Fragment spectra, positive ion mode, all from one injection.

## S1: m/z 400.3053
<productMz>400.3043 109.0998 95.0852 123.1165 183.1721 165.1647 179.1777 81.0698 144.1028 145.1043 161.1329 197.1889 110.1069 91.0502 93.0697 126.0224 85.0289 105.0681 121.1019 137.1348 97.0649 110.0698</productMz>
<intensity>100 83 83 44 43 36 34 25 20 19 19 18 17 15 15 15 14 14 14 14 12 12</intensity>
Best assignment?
Best ion formula, uncertain: C22H42NO5+. RT = 2.9 min

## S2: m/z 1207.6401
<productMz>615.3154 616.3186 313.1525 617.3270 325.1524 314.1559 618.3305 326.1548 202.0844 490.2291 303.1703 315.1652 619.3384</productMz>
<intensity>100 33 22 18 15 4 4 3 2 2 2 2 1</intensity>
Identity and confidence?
The ion is C66H88N8NaO12+. Much of the strong signal is not assigned to this ion. RT = 2.8 min

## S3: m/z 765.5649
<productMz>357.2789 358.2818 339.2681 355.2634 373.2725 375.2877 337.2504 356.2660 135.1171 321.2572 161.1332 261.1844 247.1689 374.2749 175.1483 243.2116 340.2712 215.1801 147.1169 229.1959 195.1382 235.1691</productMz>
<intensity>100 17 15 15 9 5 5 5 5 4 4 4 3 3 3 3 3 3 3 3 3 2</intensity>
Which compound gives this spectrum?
Best ion formula, uncertain: C48H77O7+. Likely class: Steroids and steroid derivatives. A better scan would help confirm this. RT = 2.9 min.
Peaks: 135.1171 C10H15+; 321.2572 C24H33+; 337.2504 C24H33O+; 339.2681 C24H35O+; 355.2634 C24H35O2+; 357.2789 C24H37O2+; 373.2725 C24H37O3+; 375.2877 C24H39O3+

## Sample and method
Sample origin: Mus musculus
MS platform: impact
Study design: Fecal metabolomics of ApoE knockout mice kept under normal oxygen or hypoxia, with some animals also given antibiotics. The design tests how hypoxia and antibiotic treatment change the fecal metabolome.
Material: feces
Genotype: ApoE knockout
Study: ApoE-Knockout Mice Hypoxia Antibiotics
Tags: Fecal, Mouse, Hypoxia
